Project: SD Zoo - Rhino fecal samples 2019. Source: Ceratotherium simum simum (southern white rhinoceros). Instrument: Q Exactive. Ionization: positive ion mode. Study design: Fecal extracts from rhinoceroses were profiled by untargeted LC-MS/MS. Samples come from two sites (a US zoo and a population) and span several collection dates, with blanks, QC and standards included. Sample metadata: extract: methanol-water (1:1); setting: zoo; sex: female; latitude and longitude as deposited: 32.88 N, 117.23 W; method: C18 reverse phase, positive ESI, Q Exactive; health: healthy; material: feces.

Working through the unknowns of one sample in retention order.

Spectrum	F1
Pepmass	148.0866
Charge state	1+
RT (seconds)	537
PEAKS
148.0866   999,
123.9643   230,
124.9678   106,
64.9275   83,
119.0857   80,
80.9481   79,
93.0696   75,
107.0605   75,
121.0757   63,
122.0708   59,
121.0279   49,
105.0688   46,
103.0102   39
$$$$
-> Ion formula C8H10N3+; adduct and structure open. A better scan would help confirm this.

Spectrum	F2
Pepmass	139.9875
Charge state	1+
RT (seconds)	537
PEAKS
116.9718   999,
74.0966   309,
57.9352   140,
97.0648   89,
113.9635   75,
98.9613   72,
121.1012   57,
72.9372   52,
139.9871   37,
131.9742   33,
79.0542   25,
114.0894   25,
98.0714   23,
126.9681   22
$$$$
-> Reads as inorganic or metal-containing ion.

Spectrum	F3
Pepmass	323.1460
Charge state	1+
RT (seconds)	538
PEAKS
323.1463   999 precursor,
265.1054   233,
235.1302   162 C12H20NaO3+ (loss of C3H4O3),
123.0413   77 C5H8NaO2+,
193.0838   65 C9H14NaO3+,
177.0889   56 C9H14NaO2+,
237.1114   53 C13H17O4+ (loss of C2H7NaO2),
209.0783   45 C9H14NaO4+,
181.9679   44,
100.0027   31
$$$$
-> Likely formula C15H24O6 ([M+Na]+, ion C15H24NaO6+).

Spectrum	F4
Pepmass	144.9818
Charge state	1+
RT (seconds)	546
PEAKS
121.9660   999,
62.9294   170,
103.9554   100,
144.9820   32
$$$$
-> Reads as inorganic or metal-containing ion.

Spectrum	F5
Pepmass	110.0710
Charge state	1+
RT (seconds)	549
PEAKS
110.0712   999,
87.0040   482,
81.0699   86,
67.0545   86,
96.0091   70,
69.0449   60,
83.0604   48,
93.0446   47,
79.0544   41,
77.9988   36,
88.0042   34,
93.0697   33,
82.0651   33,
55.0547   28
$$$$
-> Likely formula C5H7N3 ([M+H]+, ion C5H8N3+).

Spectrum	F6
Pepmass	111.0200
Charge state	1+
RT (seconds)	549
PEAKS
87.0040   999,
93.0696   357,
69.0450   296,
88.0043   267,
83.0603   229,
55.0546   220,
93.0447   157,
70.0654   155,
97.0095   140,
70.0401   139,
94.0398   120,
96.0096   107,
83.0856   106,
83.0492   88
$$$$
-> Unassigned.

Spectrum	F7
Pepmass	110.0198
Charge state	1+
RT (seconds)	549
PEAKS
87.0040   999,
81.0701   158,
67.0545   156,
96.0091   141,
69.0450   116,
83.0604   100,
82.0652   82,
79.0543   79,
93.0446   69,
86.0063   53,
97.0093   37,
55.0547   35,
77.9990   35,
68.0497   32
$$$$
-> No confident match or formula.

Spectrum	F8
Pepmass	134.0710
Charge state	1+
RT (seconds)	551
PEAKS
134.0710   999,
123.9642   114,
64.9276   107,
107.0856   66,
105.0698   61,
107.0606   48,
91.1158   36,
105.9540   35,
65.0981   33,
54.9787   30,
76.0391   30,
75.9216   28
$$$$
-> Ion formula C7H8N3+; adduct and structure open. A better scan would help confirm this.

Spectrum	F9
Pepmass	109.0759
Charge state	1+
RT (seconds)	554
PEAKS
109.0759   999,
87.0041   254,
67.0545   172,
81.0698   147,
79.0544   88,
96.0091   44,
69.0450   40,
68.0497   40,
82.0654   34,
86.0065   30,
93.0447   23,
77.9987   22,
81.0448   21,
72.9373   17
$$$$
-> Likely formula C6H8N2 ([M+H]+, ion C6H9N2+).

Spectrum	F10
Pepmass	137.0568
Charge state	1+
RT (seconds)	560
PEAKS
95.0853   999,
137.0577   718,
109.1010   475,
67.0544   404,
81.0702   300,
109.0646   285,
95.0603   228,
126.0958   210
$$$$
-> Ion formula probably C6H10NaO2+. May be an in-source fragment.

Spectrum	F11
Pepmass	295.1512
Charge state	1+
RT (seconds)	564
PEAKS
295.1515   999 precursor,
237.1093   971 C11H18NaO4+ (loss of C3H6O),
179.0677   496 C8H12NaO3+,
195.0989   458 C9H16NaO3+,
123.0415   435 C5H8NaO2+,
207.0986   108 C10H16NaO3+ (loss of C4H8O2),
90.9765   87,
137.0570   63 C6H10NaO2+,
54.0308   54,
181.0821   53,
63.0087   44,
65.0526   44,
53.8928   38
$$$$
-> Likely formula C14H24O5 ([M+Na]+, ion C14H24NaO5+).
Structure candidates for C14H24O5 [M+Na]+, most likely first: CC(CC1COC(C)(C)O1)C1OC(C)(C)OC1C=O: 10%; CC=CC1OC(C)(C)OC1C(O)C1COC(C)(C)O1: 5%; none of these: 85%

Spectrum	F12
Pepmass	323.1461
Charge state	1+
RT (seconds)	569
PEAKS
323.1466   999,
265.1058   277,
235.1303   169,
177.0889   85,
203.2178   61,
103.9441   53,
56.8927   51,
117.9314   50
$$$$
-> Likely formula C15H24O6 ([M+Na]+, ion C15H24NaO6+).

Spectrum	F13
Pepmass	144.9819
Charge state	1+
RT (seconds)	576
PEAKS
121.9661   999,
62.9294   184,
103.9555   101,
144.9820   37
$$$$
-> Reads as inorganic or metal-containing ion.

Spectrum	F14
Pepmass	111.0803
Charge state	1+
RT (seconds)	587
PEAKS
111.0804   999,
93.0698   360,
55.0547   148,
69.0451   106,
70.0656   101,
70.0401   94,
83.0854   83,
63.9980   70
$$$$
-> Mass differences fit H2O to 93.0698, CO to 83.0854. Small ions: 93.0698 C7H9+, 83.0854 C6H11+, 70.0401 C2H4N3+, 69.0451 C3H5N2+.

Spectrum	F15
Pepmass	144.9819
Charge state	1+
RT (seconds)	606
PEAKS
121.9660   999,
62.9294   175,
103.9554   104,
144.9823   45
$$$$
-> Reads as inorganic or metal-containing ion.

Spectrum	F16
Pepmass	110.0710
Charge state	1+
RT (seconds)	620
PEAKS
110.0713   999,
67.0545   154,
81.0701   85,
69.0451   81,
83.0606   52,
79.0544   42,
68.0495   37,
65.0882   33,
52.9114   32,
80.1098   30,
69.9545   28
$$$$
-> Ion formula C5H8N3+; adduct and structure open. A better scan would help confirm this.

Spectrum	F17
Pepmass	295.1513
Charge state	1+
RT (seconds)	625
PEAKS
237.1100   999 C11H18NaO4+ (loss of C3H6O),
295.1513   904 precursor,
195.0992   518 C9H16NaO3+,
179.0679   390 C8H12NaO3+,
123.0419   379 C5H8NaO2+,
90.9766   176,
137.0581   87 C6H10NaO2+,
181.0837   76 C8H14NaO3+,
62.0014   54
$$$$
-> Likely formula C14H24O5 ([M+Na]+, ion C14H24NaO5+).
Structure candidates for C14H24O5 [M+Na]+, most likely first: CC(CC1COC(C)(C)O1)C1OC(C)(C)OC1C=O: 10%; CC=CC1OC(C)(C)OC1C(O)C1COC(C)(C)O1: 5%; none of these: 85%

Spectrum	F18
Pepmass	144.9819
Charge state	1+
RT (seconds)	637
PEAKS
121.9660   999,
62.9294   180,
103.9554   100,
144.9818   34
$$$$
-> Reads as inorganic or metal-containing ion.

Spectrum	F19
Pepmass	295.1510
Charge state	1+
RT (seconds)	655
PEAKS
237.1095   999 C11H18NaO4+ (loss of C3H6O),
295.1509   909 precursor,
123.0415   492 C5H8NaO2+,
195.0987   481 C9H16NaO3+,
179.0675   338 C8H12NaO3+,
181.0843   104,
207.0995   92 C10H16NaO3+ (loss of C4H8O2),
276.3025   75,
250.7944   75,
144.8217   73,
87.8668   70
$$$$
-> Likely formula C14H24O5 ([M+Na]+, ion C14H24NaO5+).
Structure candidates for C14H24O5 [M+Na]+, most likely first: CC(CC1COC(C)(C)O1)C1OC(C)(C)OC1C=O: 10%; CC=CC1OC(C)(C)OC1C(O)C1COC(C)(C)O1: 5%; none of these: 85%

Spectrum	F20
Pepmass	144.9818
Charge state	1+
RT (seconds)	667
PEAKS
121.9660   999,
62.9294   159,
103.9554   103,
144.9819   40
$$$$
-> Reads as inorganic or metal-containing ion.

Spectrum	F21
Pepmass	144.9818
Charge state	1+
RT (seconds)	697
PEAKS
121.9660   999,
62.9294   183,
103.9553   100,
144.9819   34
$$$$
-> Reads as inorganic or metal-containing ion.

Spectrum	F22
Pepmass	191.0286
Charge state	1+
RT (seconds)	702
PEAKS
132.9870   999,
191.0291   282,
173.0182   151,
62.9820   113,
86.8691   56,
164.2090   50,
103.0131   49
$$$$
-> Reads as inorganic or metal-containing ion.

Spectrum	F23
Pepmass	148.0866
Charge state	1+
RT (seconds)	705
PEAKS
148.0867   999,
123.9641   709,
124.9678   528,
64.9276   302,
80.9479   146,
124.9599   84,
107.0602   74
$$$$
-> Ion formula probably C8H10N3+. Much of the strong signal is not assigned to this ion.

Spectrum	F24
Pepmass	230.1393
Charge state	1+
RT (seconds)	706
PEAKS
230.1397   999 precursor,
148.0866   214 C8H10N3+ (loss of C4H6N2),
124.0866   81 C6H10N3+,
189.1127   65 C10H13N4+ (loss of C2H3N),
211.1258   50,
107.0597   32 C6H7N2+,
82.0652   26 C5H8N+,
152.8608   23,
194.9981   23,
58.0655   21 C3H8N+,
87.0893   20,
222.8666   19
$$$$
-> Ion formula C12H16N5+; adduct and structure open. Class: Diazines. A better scan would help confirm this.

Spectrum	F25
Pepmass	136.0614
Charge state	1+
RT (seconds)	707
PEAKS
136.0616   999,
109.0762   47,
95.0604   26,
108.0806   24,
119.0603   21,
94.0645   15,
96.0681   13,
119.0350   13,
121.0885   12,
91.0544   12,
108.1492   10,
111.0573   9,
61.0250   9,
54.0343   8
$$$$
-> Ion formula C5H6N5+; adduct and structure open.

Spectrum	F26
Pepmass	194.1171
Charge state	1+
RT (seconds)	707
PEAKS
194.1170   999 precursor,
135.0438   527 C8H7O2+ (loss of C3H9N),
58.0656   184 C3H8N+,
135.0916   45,
124.0868   38,
152.1182   24,
152.0817   20,
107.0491   18,
136.0473   15,
57.9538   14
$$$$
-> [M]+ of C11H16NO2; best candidate, uncertain: (4-carboxyphenyl)methyl-trimethylazanium, C[N+](C)(C)Cc1ccc(C(=O)O)cc1.
Structure candidates for C11H16NO2 [M]+, most likely first: (4-carboxyphenyl)methyl-trimethylazanium, C[N+](C)(C)Cc1ccc(C(=O)O)cc1: 57%; (3-carboxyphenyl)methyl-trimethylazanium, C[N+](C)(C)Cc1cccc(C(=O)O)c1: 6%; none of these: 37%

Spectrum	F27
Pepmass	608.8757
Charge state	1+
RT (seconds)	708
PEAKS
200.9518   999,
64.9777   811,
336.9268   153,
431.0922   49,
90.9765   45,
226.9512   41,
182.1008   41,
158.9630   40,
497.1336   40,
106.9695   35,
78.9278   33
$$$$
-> Reads as inorganic or metal-containing ion.

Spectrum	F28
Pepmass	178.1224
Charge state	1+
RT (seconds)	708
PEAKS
178.1216   999 precursor,
119.0489   269 C8H7O+ (loss of C3H9N),
58.0655   96 C3H8N+,
155.9747   87,
91.0540   80 C7H7+ (loss of C4H9NO),
136.0864   56,
137.1069   50,
121.0754   39,
138.0908   37 C8H12NO+ (loss of C3H4),
162.1025   32,
120.0803   26 C8H10N+ (loss of C3H6O),
162.0901   24,
161.1060   21,
135.1039   20
$$$$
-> Likely formula C11H16NO ([M]+, ion C11H16NO+).
Structure candidates for C11H16NO [M]+, most likely first: trimethyl(phenacyl)azanium, C[N+](C)(C)CC(=O)c1ccccc1: 15%; (2-formylphenyl)methyl-trimethylazanium, C[N+](C)(C)Cc1ccccc1C=O: 13%; (4-formylphenyl)methyl-trimethylazanium, C[N+](C)(C)Cc1ccc(C=O)cc1: 4%; none of these: 68%

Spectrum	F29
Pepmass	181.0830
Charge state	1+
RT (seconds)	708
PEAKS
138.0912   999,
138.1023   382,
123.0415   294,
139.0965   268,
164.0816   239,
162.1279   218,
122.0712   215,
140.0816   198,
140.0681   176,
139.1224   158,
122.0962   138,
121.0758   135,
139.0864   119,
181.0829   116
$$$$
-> Ion formula probably C8H14NaO3+. May be an in-source fragment.
